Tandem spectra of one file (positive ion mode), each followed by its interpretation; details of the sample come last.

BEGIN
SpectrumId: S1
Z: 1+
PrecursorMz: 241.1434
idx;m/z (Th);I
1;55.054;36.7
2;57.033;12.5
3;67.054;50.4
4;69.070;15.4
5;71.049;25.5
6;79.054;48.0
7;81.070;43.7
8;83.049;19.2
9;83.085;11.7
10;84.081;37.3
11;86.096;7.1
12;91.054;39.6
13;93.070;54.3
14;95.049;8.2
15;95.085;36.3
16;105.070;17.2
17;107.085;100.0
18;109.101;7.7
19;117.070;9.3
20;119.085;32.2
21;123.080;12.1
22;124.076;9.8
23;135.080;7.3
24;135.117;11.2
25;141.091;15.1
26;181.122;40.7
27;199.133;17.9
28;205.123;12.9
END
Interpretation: Neutral losses: 2 H2O to 205.123, C2H2O to 199.133, C2H4O2 to 181.122, C6H10O4 to 95.085. Low-mass fragments fit 141.091 C8H13O2+, 135.117 C10H15+, 135.080 C9H11O+, 123.080 C8H11O+, 119.085 C9H11+, 109.101 C8H13+, 107.085 C8H11+, 105.070 C8H9+, 95.085 C7H11+, 95.049 C6H7O+, 93.070 C7H9+, 91.054 C7H7+, 86.096 C5H12N+, 84.081 C5H10N+, 83.085 C6H11+, 83.049 C5H7O+, 81.070 C6H9+, 79.054 C6H7+, 71.049 C4H7O+, 69.070 C5H9+, 67.054 C5H7+, 57.033 C3H5O+, 55.054 C4H7+. Possible markers: 91.054 (benzyl or tropylium), 84.081 (lysine or pipecolate immonium). Formula: undetermined. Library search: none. Retention 3.9 min.

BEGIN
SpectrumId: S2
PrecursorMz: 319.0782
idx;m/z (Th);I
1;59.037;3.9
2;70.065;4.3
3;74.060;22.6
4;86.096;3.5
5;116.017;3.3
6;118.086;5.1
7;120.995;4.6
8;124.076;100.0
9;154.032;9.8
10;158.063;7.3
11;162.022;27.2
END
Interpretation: Ranked ion formulas (unconfirmed): C12H19N2O4S2+ (score 0.63, explains 97%). The first would be C12H18N2O4S2 as [M+H]+. Under C12H19N2O4S2+: main product ions: 162.022 C5H8NO3S+, 158.063 C7H12NOS+, 154.032 C7H8NOS+, 124.076 C7H10NO+, 120.995 C3H5O3S+, 118.086 C5H12NO2+, 74.060 C3H8NO+, 70.065 C4H8N+. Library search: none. Retention 3.9 min.

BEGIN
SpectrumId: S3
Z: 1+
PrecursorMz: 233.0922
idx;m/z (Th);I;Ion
1;56.049;3.2;
2;60.044;17.6;C2H6NO+
3;72.081;6.5;
4;74.060;4.8;C3H8NO+
5;86.096;6.7;
6;105.070;3.4;
7;120.044;17.8;C7H6NO+
8;132.044;6.7;C8H6NO+
9;145.101;3.2;
10;146.060;100.0;C9H8NO+ (C3H5NO2 lost)
11;174.055;24.5;C10H8NO2+ (C2H5NO lost)
END
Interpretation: C12H13N2O3+; most likely C12H12N2O3 as [M+H]+. No structure assigned. Retention 3.9 min.

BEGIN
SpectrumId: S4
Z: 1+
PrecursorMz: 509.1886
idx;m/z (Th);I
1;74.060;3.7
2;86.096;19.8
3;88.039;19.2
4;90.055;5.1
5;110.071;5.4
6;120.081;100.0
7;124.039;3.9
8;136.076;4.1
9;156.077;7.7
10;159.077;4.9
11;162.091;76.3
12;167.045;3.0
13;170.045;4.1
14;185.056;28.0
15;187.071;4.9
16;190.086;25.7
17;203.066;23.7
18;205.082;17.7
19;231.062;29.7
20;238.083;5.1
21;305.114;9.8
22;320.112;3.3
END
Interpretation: Low-mass fragments fit 156.077 C6H10N3O2+, 120.081 C8H10N+, 110.071 C5H8N3+, 90.055 C3H8NO2+, 88.039 C3H6NO2+, 86.096 C5H12N+. Possible markers: 120.081 (phenylalanine immonium), 86.096 (leucine or isoleucine immonium). Formula: undetermined. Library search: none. Retention 3.9 min.

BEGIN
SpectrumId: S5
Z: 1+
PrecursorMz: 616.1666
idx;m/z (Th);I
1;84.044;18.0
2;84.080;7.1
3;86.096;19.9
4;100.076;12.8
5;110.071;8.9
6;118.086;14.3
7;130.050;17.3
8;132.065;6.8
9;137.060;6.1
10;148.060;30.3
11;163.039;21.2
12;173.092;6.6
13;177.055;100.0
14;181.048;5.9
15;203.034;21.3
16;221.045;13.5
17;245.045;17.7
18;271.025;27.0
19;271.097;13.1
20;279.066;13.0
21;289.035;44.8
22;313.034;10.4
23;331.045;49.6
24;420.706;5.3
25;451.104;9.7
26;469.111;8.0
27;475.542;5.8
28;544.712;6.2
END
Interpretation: Low-mass fragments fit 173.092 C7H13N2O3+, 148.060 C5H10NO4+, 132.065 C5H10NO3+, 130.050 C5H8NO3+, 118.086 C5H12NO2+, 110.071 C5H8N3+, 100.076 C5H10NO+, 86.096 C5H12N+, 84.080 C5H10N+, 84.044 C4H6NO+. Possible markers: 86.096 (leucine or isoleucine immonium), 84.044 (glutamate or glutamine fragment). Formula: undetermined. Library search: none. Retention 3.9 min.

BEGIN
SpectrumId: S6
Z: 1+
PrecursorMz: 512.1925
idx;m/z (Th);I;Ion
1;70.065;17.3;C4H8N+
2;72.081;11.0;C4H10N+
3;74.060;100.0;C3H8NO+
4;83.049;23.1;C5H7O+
5;86.096;10.0;C5H12N+
6;100.076;34.7;C5H10NO+
7;113.060;5.4;C6H9O2+
8;118.086;75.0;C5H12NO2+
9;121.028;8.0;C7H5O2+
10;144.102;8.5;C7H14NO2+
11;286.178;7.4;
12;291.066;17.7;C18H11O4+
13;293.082;5.3;
14;303.102;5.9;C20H15O3+
15;305.082;7.5;
16;309.074;5.0;
17;313.087;9.8;
18;315.103;4.5;
19;317.082;10.7;
20;319.061;45.1;C19H11O5+
21;319.098;8.0;
22;331.098;18.8;C24H13NO+•
23;341.082;14.8;
24;343.098;10.2;
25;359.092;38.0;
26;387.088;10.9;
27;452.172;9.3;C25H26NO7+ (C2H4O2 lost)
28;512.194;50.0;C27H30NO9+ precursor
END
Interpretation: Ion formula probably C27H30NO9+. Retention 3.9 min.
Candidates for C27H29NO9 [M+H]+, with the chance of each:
- 0.20 COC1C(N)CC(OC2CC(O)(C(C)=O)Cc3c(O)c4c(c(O)c32)C(=O)c2ccccc2C4=O)OC1C
- 0.04 CNC1CC(OC2CC(O)(C(C)=O)Cc3c(O)c4c(c(O)c32)C(=O)c2ccccc2C4=O)OC(C)C1O
- 0.76 not listed

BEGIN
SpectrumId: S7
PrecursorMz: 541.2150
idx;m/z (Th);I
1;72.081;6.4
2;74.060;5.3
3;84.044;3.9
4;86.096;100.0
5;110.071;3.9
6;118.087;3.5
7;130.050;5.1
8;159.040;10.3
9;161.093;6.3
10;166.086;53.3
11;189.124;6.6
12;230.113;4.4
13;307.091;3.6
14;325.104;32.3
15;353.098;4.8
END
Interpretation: Low-mass fragments fit 166.086 C9H12NO2+, 86.096 C5H12N+, 74.060 C3H8NO+, 72.081 C4H10N+. Possible markers: 86.096 (leucine or isoleucine immonium). Formula: undetermined. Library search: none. Retention 4.0 min.

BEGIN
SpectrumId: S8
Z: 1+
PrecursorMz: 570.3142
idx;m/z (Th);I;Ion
1;74.060;9.1;C3H8NO+
2;86.096;28.1;C5H12N+
3;116.070;9.6;C5H10NO2+
4;118.086;5.5;C5H12NO2+
5;132.065;3.6;
6;213.124;100.0;C10H17N2O3+
7;239.139;11.8;C12H19N2O3+
8;314.171;3.1;
9;358.198;3.5;
END
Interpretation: Ion formula probably C26H44N5O9+. This ion alone may not settle the call. Retention 4.0 min.

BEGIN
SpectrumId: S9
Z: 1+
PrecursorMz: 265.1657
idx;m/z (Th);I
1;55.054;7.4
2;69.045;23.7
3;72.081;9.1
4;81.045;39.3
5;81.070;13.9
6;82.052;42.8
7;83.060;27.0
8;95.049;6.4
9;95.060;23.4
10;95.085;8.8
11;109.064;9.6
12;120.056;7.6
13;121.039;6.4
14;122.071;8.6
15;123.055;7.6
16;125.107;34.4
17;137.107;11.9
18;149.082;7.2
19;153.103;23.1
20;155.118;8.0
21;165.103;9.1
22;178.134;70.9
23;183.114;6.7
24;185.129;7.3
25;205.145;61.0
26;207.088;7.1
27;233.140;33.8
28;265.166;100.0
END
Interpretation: Neutral losses: CH4O to 233.140, C2H4O2 to 205.145. Ranked ion formulas (unconfirmed): C13H21N4O2+ (score 0.53, explains 100%). Under C13H21N4O2+: fragments: 233.140 C12H17N4O+, 207.088 C9H11N4O2+, 205.145 C11H17N4+, 185.129 C9H17N2O2+, 178.134 C10H16N3+, 165.103 C9H13N2O+, 155.118 C8H15N2O+, 153.103 C8H13N2O+, 149.082 C7H9N4+, 137.107 C8H13N2+, 125.107 C7H13N2+, 123.055 C6H7N2O+, 122.071 C6H8N3+, 121.039 C6H5N2O+, 120.056 C6H6N3+, 109.064 C7H9O+, 95.085 C7H11+, 95.060 C5H7N2+, 95.049 C6H7O+, 83.060 C4H7N2+, 81.070 C6H9+, 81.045 C4H5N2+, 72.081 C4H10N+, 69.045 C3H5N2+, 55.054 C4H7+. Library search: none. Retention 4.0 min.

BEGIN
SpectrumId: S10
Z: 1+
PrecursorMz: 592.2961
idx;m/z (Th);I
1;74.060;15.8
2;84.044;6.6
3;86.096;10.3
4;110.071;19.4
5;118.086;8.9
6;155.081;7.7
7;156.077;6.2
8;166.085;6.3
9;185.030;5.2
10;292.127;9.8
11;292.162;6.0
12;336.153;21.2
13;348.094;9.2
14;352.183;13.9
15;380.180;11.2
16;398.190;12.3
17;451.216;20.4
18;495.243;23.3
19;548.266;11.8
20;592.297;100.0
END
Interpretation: Low-mass fragments fit 155.081 C7H11N2O2+, 118.086 C5H12NO2+, 110.071 C5H8N3+, 86.096 C5H12N+, 84.044 C4H6NO+, 74.060 C3H8NO+. Possible markers: 110.071 (histidine immonium), 86.096 (leucine or isoleucine immonium), 84.044 (glutamate or glutamine fragment). Formula: undetermined. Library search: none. Retention 4.0 min.

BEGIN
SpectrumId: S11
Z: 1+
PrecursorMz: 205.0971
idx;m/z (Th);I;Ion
1;62.031;5.4;
2;88.039;6.9;C3H6NO2+
3;91.054;9.2;C7H7+
4;94.029;7.8;C5H4NO+
5;105.070;10.5;C8H9+
6;115.055;6.2;C9H7+ (C2H6N2O2 lost)
7;117.057;7.1;
8;117.069;6.6;C9H9+ (C2H4N2O2 lost)
9;118.065;45.1;C8H8N+ (C3H5NO2 lost)
10;119.087;5.8;
11;120.081;14.6;C8H10N+ (C3H3NO2 lost)
12;132.081;12.1;C9H10N+ (C2H3NO2 lost)
13;143.072;5.2;
14;144.081;25.9;C10H10N+ (CH3NO2 lost)
15;146.060;100.0;C9H8NO+ (C2H5NO lost)
16;159.092;7.5;C10H11N2+ (CH2O2 lost)
17;159.117;7.4;
18;165.818;5.0;
19;170.061;8.8;
20;188.071;21.2;C11H10NO2+ (NH3 lost)
END
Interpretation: C11H13N2O2+; most likely C11H12N2O2 as [M+H]+. No structure assigned. Retention 4.0 min.
Candidates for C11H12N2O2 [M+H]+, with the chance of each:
- 0.30 Tryptophan, NC(Cc1c[nH]c2ccccc12)C(=O)O
- 0.70 not listed

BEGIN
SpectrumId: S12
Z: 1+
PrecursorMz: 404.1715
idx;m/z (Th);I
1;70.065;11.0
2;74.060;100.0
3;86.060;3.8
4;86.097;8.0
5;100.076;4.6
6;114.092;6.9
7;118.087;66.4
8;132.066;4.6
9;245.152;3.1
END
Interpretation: Low-mass fragments fit 86.097 C5H12N+, 74.060 C3H8NO+, 70.065 C4H8N+. Formula: undetermined. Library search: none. Retention 4.0 min.

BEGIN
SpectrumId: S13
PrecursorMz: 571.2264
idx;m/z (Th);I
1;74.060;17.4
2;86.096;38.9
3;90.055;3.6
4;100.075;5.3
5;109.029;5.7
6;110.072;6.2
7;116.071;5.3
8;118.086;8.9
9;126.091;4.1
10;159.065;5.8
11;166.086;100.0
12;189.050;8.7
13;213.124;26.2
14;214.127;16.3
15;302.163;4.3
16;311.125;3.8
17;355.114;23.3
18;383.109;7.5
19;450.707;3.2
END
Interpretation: Low-mass fragments fit 166.086 C9H12NO2+, 159.065 C7H11O4+, 118.086 C5H12NO2+, 116.071 C5H10NO2+, 110.072 C5H8N3+, 109.029 C6H5O2+, 100.075 C5H10NO+, 86.096 C5H12N+, 74.060 C3H8NO+. Possible markers: 86.096 (leucine or isoleucine immonium). Formula: undetermined. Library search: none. Retention 4.0 min.

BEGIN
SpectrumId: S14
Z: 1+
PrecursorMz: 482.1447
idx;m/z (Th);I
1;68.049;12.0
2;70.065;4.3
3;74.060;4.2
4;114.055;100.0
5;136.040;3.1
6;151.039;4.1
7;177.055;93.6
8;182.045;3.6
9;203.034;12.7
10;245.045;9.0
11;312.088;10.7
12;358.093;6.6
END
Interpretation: Low-mass fragments fit 114.055 C5H8NO2+, 68.049 C4H6N+. Formula: undetermined. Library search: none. Retention 4.0 min.

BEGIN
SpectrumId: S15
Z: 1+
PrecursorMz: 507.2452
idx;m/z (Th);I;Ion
1;70.065;19.4;C4H8N+
2;72.081;4.9;C4H10N+
3;74.060;15.4;C3H8NO+
4;76.938;4.0;
5;84.044;4.6;C4H6NO+
6;84.081;53.5;C5H10N+
7;86.096;12.0;C5H12N+
8;100.075;5.1;C5H10NO+
9;110.071;9.4;C5H8N3+
10;116.071;6.1;C5H10NO2+
11;118.086;6.0;C5H12NO2+
12;120.081;14.4;C8H10N+
13;126.091;100.0;C7H12NO+
14;136.076;9.5;C8H10NO+
15;162.091;5.8;C10H12NO+
16;180.077;4.7;C8H10N3O2+
17;190.085;5.7;
18;217.119;11.7;C9H17N2O4+
19;239.837;4.1;
20;318.167;27.1;
21;360.191;5.8;C19H26N3O4+
END
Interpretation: Ion formula probably C24H35N4O8+. This spectrum alone may not be enough to confirm it. Retention 4.0 min.
Candidates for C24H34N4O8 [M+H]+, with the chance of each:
- 0.11 CC(C)C(NC(=O)C1CCCN1C(=O)C(N)Cc1ccc(O)cc1)C(=O)NC(CCC(=O)O)C(=O)O (in silico)
- 0.89 not listed

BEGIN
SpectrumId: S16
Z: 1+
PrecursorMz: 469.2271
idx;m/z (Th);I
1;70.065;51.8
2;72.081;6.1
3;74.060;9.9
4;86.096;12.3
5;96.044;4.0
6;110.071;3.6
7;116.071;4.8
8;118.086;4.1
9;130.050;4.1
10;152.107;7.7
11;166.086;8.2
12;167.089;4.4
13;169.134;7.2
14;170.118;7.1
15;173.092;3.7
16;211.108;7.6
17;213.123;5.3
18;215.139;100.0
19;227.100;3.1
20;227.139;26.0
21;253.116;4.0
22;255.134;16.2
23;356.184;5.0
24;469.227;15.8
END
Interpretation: Low-mass fragments fit 169.134 C9H17N2O+, 152.107 C9H14NO+, 86.096 C5H12N+, 74.060 C3H8NO+, 72.081 C4H10N+, 70.065 C4H8N+. Possible markers: 70.065 (proline immonium). Ranked ion formulas (unconfirmed): C25H33N4O3S+ (score 0.16, explains 87%). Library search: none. Retention 4.0 min.

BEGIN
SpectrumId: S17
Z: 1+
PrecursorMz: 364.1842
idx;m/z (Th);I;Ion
1;70.065;3.2;
2;72.081;100.0;C4H10N+
3;74.060;22.3;C3H8NO+
4;118.086;9.7;C5H12NO2+
5;120.081;7.6;C8H10N+
6;166.086;3.2;
7;171.149;38.0;C9H19N2O+
8;196.095;3.2;
9;199.144;5.0;C10H19N2O2+
10;245.046;4.0;
11;267.132;11.6;C11H20N2NaO4+ (C5H7NO lost)
12;289.072;8.4;
13;364.184;7.7;C16H27N3NaO5+ precursor
END
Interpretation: C16H27N3NaO5+; most likely C16H27N3O5 as [M+Na]+. No structure assigned. This ion alone may not settle the call. Retention 4.0 min.

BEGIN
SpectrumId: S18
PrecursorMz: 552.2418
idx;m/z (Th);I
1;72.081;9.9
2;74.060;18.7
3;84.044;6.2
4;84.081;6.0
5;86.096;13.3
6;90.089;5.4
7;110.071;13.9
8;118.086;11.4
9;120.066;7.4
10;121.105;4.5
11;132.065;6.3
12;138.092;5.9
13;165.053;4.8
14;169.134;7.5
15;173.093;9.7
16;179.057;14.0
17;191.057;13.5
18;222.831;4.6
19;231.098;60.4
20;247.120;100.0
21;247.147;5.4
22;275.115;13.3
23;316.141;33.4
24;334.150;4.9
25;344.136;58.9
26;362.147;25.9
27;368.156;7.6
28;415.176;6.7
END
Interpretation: Low-mass fragments fit 169.134 C9H17N2O+, 138.092 C8H12NO+, 132.065 C5H10NO3+, 120.066 C4H10NO3+, 118.086 C5H12NO2+, 110.071 C5H8N3+, 86.096 C5H12N+, 84.081 C5H10N+, 84.044 C4H6NO+, 74.060 C3H8NO+, 72.081 C4H10N+. Formula: undetermined. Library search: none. Retention 4.1 min.

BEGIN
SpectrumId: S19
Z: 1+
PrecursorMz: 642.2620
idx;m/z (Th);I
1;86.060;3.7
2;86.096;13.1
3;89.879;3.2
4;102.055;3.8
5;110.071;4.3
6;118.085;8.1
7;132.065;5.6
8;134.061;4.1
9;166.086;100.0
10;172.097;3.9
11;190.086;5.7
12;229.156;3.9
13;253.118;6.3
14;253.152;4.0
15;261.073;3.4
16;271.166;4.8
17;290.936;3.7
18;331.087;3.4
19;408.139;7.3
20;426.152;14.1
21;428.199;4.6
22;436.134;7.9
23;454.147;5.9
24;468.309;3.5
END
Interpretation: Low-mass fragments fit 166.086 C9H12NO2+, 132.065 C5H10NO3+, 86.096 C5H12N+. Formula: undetermined. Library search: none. Retention 4.1 min.

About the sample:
Species: Amycolatopsis japonicum
Instrument: Orbitrap ID-X
Preparation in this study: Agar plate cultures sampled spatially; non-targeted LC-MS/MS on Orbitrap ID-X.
Sample: genotype: EDDS gene deletion mutant; setting: agar plate
Dataset: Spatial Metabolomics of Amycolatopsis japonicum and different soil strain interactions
